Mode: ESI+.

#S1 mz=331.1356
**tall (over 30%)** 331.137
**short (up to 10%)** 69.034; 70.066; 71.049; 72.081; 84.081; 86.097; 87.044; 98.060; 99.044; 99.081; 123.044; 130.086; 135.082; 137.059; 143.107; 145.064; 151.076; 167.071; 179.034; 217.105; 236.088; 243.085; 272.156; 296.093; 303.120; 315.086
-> By mass alone: 151.076 C9H11O2+, 143.107 C8H15O2+, 123.044 C7H7O2+, 99.081 C6H11O+, 99.044 C5H7O2+, 98.060 C5H8NO+, 87.044 C4H7O2+, 86.097 C5H12N+, 84.081 C5H10N+, 72.081 C4H10N+, 71.049 C4H7O+, 70.066 C4H8N+, 69.034 C4H5O+. No formula scored well. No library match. It comes off at 150 s.

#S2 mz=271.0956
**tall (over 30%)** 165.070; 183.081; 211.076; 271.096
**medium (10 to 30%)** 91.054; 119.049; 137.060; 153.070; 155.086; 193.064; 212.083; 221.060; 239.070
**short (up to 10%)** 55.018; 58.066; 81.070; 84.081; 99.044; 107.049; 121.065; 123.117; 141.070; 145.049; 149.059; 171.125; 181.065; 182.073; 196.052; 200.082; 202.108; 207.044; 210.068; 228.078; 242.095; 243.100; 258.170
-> [M+H]+ of C16H14O4; a weak lead is COc1cc(C=Cc2ccc(O)c(C=O)c2)ccc1O or something close to it. Estimated probability 0.50. It comes off at 157 s.
Peak assignments: 55.018 = C3H3O+ | 81.070 = C6H9+ | 91.054 = C7H7+ | 99.044 = C5H7O2+ | 107.049 = C7H7O+ | 119.049 = C8H7O+ | 121.065 = C8H9O+ | 137.060 = C8H9O2+ | 141.070 = C11H9+ | 145.049 = C6H9O4+ | 149.059 = C9H9O2+ | 153.070 = C12H9+ | 155.086 = C12H11+ | 165.070 = C13H9+ | 181.065 = C13H9O+ loss of C3H6O3 | 183.081 = C13H11O+ loss of C3H4O3 | 211.076 = C14H11O2+ loss of C2H4O2 | 212.083 = C14H12O2+• | 221.060 = C15H9O2+ loss of CH6O2 | 228.078 = C14H12O3+• | 239.070 = C15H11O3+ loss of CH4O | 242.095 = C15H14O3+• | 271.096 = precursor
Candidates for C16H14O4 [M+H]+, with the chance of each: COc1cc(C=Cc2ccc(O)c(C=O)c2)ccc1O: 12% | COc1cc(C=Cc2ccc(O)cc2)cc(C=O)c1O (in silico): 5% | none of these: 83%

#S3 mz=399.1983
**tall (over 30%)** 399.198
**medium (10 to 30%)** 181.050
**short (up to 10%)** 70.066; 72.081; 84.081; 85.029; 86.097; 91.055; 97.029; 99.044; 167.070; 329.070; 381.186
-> By mass alone: 99.044 C5H7O2+, 97.029 C5H5O2+, 91.055 C7H7+, 86.097 C5H12N+, 85.029 C4H5O2+, 84.081 C5H10N+, 72.081 C4H10N+, 70.066 C4H8N+. No formula scored well. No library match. It comes off at 149 s.

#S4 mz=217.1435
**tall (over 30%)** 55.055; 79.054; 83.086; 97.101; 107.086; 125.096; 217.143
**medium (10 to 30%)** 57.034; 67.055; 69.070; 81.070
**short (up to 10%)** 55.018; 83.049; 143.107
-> A weak lead: MG 8:0;O, C11H22O5, [M+H-H2O]+. Estimated probability 0.77. It comes off at 155 s.
Peak assignments: 55.018 = C3H3O+ | 55.055 = C4H7+ | 57.034 = C3H5O+ | 67.055 = C5H7+ | 69.070 = C5H9+ | 79.054 = C6H7+ | 81.070 = C6H9+ | 83.049 = C5H7O+ | 83.086 = C6H11+ | 97.101 = C7H13+ | 107.086 = C8H11+ | 125.096 = C8H13O+ loss of C3H8O3 | 143.107 = C8H15O2+ loss of C3H6O2 | 217.143 = precursor

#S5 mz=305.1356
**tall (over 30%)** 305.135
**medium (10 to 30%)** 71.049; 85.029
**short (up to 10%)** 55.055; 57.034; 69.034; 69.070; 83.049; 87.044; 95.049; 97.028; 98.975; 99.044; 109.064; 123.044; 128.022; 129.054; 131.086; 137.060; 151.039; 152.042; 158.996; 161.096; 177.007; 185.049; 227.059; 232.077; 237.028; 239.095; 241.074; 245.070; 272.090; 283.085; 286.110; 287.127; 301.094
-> Ion C15H22NaO5+, likely [M+Na]+ of C15H22O5; structure open. Estimated probability 0.73. It comes off at 156 s.
Peak assignments: 55.055 = C4H7+ | 57.034 = C3H5O+ | 69.034 = C4H5O+ | 69.070 = C5H9+ | 71.049 = C4H7O+ | 83.049 = C5H7O+ | 85.029 = C4H5O2+ | 87.044 = C4H7O2+ | 95.049 = C6H7O+ | 97.028 = C5H5O2+ | 99.044 = C5H7O2+ | 109.064 = C7H9O+ | 123.044 = C7H7O2+ | 129.054 = C6H9O3+ | 131.086 = C10H11+ | 137.060 = C8H9O2+ | 151.039 = C8H7O3+ | 161.096 = C11H13O+ | 287.127 = C15H20NaO4+ loss of H2O | 305.135 = precursor

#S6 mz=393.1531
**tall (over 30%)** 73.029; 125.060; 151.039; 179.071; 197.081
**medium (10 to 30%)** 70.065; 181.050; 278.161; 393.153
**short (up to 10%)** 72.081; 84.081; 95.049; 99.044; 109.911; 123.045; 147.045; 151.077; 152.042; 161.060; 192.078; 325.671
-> The ion at 197.081 would be the monomer if this is a proton-bound dimer. By mass alone: 125.060 C7H9O2+, 99.044 C5H7O2+, 84.081 C5H10N+, 73.029 C3H5O2+, 72.081 C4H10N+, 70.065 C4H8N+. Ranked ion formulas (unconfirmed): C14H26N4O7P+ (95% of fragment height). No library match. It comes off at 154 s.

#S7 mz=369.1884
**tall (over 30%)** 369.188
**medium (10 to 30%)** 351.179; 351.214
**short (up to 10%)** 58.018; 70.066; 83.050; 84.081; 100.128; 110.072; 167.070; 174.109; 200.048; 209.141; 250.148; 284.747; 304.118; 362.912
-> Precursor loses H2O to 351.179. By mass alone: 84.081 C5H10N+, 83.050 C5H7O+, 70.066 C4H8N+. No formula scored well. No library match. It comes off at 153 s.

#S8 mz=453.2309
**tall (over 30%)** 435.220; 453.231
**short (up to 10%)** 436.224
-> Ion C19H34N4NaO7+, likely [M+Na]+ of C19H34N4O7; structure open. This ion alone may not settle the call. Estimated probability 0.79. It comes off at 149 s.
Peak assignments: 435.220 = C19H32N4NaO6+ loss of H2O | 453.231 = precursor

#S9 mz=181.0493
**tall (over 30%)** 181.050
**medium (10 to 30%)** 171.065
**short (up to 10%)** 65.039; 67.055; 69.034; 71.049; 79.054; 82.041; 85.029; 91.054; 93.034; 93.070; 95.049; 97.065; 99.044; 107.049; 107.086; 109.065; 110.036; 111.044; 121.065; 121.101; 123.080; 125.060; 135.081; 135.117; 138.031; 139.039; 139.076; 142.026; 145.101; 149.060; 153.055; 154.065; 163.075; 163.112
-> The ion is C9H9O4+. May be an in-source fragment. Estimated probability 1.00. It comes off at 148 s.
Peak assignments: 65.039 = C5H5+ | 67.055 = C5H7+ | 69.034 = C4H5O+ | 79.054 = C6H7+ | 85.029 = C4H5O2+ loss of C5H4O2 | 91.054 = C7H7+ loss of C2H2O4 | 93.034 = C6H5O+ loss of C3H4O3 | 93.070 = C7H9+ loss of C2O4 | 95.049 = C6H7O+ loss of C3H2O3 | 97.065 = C6H9O+ loss of C3O3 | 99.044 = C5H7O2+ loss of C4H2O2 | 107.049 = C7H7O+ loss of C2H2O3 | 109.065 = C7H9O+ loss of C2O3 | 110.036 = C6H6O2+• | 111.044 = C6H7O2+ loss of C3H2O2 | 125.060 = C7H9O2+ loss of C2O2 | 138.031 = C7H6O3+• | 139.039 = C7H7O3+ loss of C2H2O | 142.026 = C6H6O4+• | 153.055 = C8H9O3+ loss of CO | 181.050 = precursor

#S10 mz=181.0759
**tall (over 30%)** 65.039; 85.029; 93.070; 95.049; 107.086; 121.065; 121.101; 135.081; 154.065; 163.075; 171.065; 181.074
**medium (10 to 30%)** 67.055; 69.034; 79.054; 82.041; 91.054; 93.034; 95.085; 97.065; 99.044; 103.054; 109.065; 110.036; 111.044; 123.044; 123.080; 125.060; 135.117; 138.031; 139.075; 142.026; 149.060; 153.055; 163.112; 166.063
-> The ion is C12H9N2+. This scan alone may not settle the call. It comes off at 150 s.

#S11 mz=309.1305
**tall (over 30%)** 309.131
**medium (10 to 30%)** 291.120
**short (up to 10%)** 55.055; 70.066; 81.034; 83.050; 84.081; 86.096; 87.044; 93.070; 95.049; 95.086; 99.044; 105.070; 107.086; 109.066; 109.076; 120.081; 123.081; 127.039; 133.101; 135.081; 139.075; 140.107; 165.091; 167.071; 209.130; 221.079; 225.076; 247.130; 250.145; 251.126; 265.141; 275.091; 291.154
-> Precursor loses H2O to 291.120, CO2 to 265.141. Ranked ion formulas (unconfirmed): C12H17N6O4+ (81% of fragment height); C11H21N2O8+ (81% of fragment height). If right, neutral C12H16N6O4, [M+H]+. If C12H17N6O4+: assigned ions: 291.120 C12H15N6O3+, 265.141 C11H17N6O2+, 251.126 C10H15N6O2+, 247.130 C11H15N6O+, 140.107 C8H14NO+, 139.075 C8H11O2+, 127.039 C6H7O3+, 123.081 C8H11O+, 120.081 C8H10N+, 109.076 C6H9N2+, 109.066 C7H9O+, 107.086 C8H11+, 105.070 C8H9+, 99.044 C5H7O2+, 95.086 C7H11+, 95.049 C6H7O+, 93.070 C7H9+, 87.044 C4H7O2+, 86.096 C5H12N+, 84.081 C5H10N+, 83.050 C5H7O+, 81.034 C5H5O+, 70.066 C4H8N+, 55.055 C4H7+. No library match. It comes off at 151 s.

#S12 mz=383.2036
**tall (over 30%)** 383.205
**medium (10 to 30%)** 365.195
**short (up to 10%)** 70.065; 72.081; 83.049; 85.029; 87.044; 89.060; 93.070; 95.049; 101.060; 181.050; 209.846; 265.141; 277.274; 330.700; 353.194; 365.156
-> Precursor loses H2O to 365.195, CH2O to 353.194. By mass alone: 101.060 C5H9O2+, 93.070 C7H9+, 89.060 C4H9O2+, 87.044 C4H7O2+, 85.029 C4H5O2+, 83.049 C5H7O+, 72.081 C4H10N+, 70.065 C4H8N+. No formula scored well. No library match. It comes off at 153 s.

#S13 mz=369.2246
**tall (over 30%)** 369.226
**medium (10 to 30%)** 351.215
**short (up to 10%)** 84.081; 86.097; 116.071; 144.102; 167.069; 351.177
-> Ion C18H34NaO6+, likely [M+Na]+ of C18H34O6; structure open. Estimated probability 0.82. It comes off at 155 s.
Peak assignments: 351.215 = C18H32NaO5+ loss of H2O | 369.226 = precursor

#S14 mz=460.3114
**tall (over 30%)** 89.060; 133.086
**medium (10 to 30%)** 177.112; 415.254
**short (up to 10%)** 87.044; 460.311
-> Tentatively PEG-10EO, CCOCCOCCOCCOCCOCCOCCOCCOCCOCCO (C20H42O10, [M+NH4]+). Class: Organooxygen compounds. Estimated probability 0.55. It comes off at 157 s.
Peak assignments: 87.044 = C4H7O2+ | 89.060 = C4H9O2+ | 133.086 = C6H13O3+ | 177.112 = C8H17O4+ | 415.254 = C18H39O10+ loss of C2H7N | 460.311 = precursor
Candidates for C20H42O10 [M+NH4]+, with the chance of each: PEG-10EO, CCOCCOCCOCCOCCOCCOCCOCCOCCOCCO: 55% | none of these: 45%

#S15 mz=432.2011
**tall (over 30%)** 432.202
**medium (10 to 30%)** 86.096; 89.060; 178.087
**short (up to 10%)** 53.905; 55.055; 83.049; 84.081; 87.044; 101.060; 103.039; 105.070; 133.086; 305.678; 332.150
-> Ranked ion formulas (unconfirmed): C23H30NO7+ (90% of fragment height). If C23H30NO7+: assigned ions: 332.150 C18H22NO5+, 178.087 C10H12NO2+, 133.086 C6H13O3+, 105.070 C8H9+, 103.039 C4H7O3+, 101.060 C5H9O2+, 89.060 C4H9O2+, 87.044 C4H7O2+, 83.049 C5H7O+, 55.055 C4H7+. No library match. It comes off at 149 s.

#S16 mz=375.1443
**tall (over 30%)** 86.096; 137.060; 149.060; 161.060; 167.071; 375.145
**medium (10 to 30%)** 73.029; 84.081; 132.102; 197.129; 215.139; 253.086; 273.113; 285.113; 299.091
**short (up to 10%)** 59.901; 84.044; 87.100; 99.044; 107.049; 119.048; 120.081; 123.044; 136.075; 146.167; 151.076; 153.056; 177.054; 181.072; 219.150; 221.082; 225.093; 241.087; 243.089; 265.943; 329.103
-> By mass alone: 132.102 C6H14NO2+, 123.044 C7H7O2+, 120.081 C8H10N+, 99.044 C5H7O2+, 86.096 C5H12N+, 84.081 C5H10N+, 84.044 C4H6NO+, 73.029 C3H5O2+. No formula scored well. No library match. It comes off at 156 s.

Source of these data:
Sample origin: Homo sapiens
MS platform: Q Exactive
Preparation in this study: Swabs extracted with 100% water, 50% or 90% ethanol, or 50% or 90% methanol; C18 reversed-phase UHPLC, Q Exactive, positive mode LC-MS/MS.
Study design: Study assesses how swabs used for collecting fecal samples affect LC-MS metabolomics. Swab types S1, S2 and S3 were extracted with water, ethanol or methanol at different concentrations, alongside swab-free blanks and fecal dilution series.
Extract: 50% methanol
Material: feces
Swab type: S2
Method: C18 RP-UHPLC Q Exactive positive
Title: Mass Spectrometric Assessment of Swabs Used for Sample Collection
